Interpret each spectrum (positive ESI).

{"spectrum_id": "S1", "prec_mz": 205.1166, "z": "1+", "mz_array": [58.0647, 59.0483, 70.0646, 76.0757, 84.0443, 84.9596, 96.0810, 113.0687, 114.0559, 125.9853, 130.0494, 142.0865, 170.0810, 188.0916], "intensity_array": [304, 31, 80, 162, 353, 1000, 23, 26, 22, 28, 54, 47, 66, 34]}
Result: C8H17N2O4+; most likely C8H16N2O4 as [M+H]+. No structure assigned. Much of the strong signal is not assigned to this ion. Retention time: 3.1 min.

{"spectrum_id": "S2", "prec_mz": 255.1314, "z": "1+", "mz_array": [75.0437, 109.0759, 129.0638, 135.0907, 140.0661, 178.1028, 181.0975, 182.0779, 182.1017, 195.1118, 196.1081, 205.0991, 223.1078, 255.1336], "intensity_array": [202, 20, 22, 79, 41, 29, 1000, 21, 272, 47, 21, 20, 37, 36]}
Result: Small ions: 75.0437 C3H7O2+. Candidate ion formulas, none certain: C12H19N2O4+, score 0.16. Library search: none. Retention time: 6.1 min.

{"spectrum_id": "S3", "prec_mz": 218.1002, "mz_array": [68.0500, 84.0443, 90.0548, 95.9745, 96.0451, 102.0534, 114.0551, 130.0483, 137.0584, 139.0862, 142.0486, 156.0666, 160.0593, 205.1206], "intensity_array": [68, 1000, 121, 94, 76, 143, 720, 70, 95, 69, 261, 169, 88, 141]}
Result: Tentative composition C9H16NO5+. The call may need more than this one scan. Confidence 0.61. Retention time: 3.1 min.
Assigned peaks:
156.0666 C7H10NO3+
114.0551 C5H8NO2+
96.0451 C5H6NO+
90.0548 C3H8NO2+
84.0443 C4H6NO+
68.0500 C4H6N+
Candidates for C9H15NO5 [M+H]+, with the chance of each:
2-(butanoylamino)pentanedioic acid, CCCC(=O)NC(CCC(=O)O)C(=O)O, p=24%
other, p=76%

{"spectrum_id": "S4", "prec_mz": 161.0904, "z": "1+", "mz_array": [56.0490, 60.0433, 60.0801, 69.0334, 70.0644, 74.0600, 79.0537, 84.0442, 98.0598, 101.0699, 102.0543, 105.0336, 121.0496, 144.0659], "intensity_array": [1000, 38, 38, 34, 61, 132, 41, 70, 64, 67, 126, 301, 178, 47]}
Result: C6H13N2O3+; most likely C6H12N2O3 as [M+H]+. No structure assigned. Confidence 0.86. Retention time: 2.9 min.
Assigned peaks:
144.0659 C6H10NO3+
102.0543 C4H8NO2+
98.0598 C5H8NO+
84.0442 C4H6NO+
74.0600 C3H8NO+
70.0644 C4H8N+
56.0490 C3H6N+

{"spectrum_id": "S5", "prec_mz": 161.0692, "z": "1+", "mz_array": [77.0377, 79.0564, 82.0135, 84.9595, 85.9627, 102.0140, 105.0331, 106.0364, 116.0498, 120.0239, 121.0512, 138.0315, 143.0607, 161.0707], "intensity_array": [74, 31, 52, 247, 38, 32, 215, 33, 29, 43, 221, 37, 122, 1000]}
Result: C9H9N2O+; most likely C9H8N2O as [M+H]+. No structure assigned. Retention time: 5.2 min.

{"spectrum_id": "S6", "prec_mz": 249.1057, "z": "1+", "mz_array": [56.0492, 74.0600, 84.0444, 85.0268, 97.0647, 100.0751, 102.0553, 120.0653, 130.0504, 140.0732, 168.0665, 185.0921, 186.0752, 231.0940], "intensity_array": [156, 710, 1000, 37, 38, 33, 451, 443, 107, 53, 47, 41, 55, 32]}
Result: [M+H]+ of C9H16N2O6, probably gamma-glutamylthreonine, CC(O)C(NC(=O)CCC(N)C(=O)O)C(=O)O. Class: Carboxylic acids and derivatives. Confidence 0.76. Retention time: 3.0 min.
Assigned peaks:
186.0752 C8H12NO4+
185.0921 C8H13N2O3+
168.0665 C8H10NO3+
130.0504 C5H8NO3+ (piece *C(=O)CCC(N)C(=O)O)
120.0653 C4H10NO3+ (piece *NC(C(=O)O)C(C)O)
102.0553 C4H8NO2+ (piece *CCC(N)C(=O)O)
84.0444 C4H6NO+
74.0600 C3H8NO+
56.0492 C3H6N+
Candidates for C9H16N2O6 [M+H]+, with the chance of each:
gamma-glutamylthreonine, CC(O)C(NC(=O)CCC(N)C(=O)O)C(=O)O, p=76%
other, p=24%

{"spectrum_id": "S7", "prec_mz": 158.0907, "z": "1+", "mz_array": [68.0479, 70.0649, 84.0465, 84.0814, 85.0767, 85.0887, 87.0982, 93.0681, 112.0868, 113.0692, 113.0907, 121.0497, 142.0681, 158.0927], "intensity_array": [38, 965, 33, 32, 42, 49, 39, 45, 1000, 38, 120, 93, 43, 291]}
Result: Neutral losses: CH2O2 to 112.0868. Small ions: 112.0868 C5H10N3+, 70.0649 C4H8N+. Commonly read as 70.0649 (proline immonium), though other structures fit. Candidate ion formulas, none certain: C6H12N3O2+, score 0.46. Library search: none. Retention time: 3.8 min.

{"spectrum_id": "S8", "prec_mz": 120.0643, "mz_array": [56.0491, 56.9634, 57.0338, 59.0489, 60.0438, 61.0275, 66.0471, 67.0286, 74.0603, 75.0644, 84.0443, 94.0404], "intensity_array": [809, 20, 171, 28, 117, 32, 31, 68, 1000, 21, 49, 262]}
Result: Tentatively threonine, CC(O)C(N)C(=O)O (C4H9NO3, [M+H]+). Confidence 0.59. Retention time: 2.7 min.
Assigned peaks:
84.0443 C4H6NO+
74.0603 C3H8NO+
60.0438 C2H6NO+
57.0338 C3H5O+
56.0491 C3H6N+
Candidates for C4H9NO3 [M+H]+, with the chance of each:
threonine, CC(O)C(N)C(=O)O, p=59%
N-(1,1-dihydroxypropan-2-yl)formamide, CC(NC=O)C(O)O, p=4%
N-(1,2-dihydroxypropyl)formamide, CC(O)C(O)NC=O, p=3%
other, p=34%

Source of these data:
Organism: Streptomyces sp.
Study design: An endophytic Streptomyces strain from Citrus was cultured in two media and analysed by LC-MS for molecular networking. Culture broth (Meio) and mycelium (Micelio) extracts, some with XAD resin, were compared.
Run details: medium: GYM; strain: CBMAI 2043; material: mycelium
Title: Endophytic Streptomyces sp. CBMAI 2043
Keywords: Streptomyces, endophytic, Citrus
Repository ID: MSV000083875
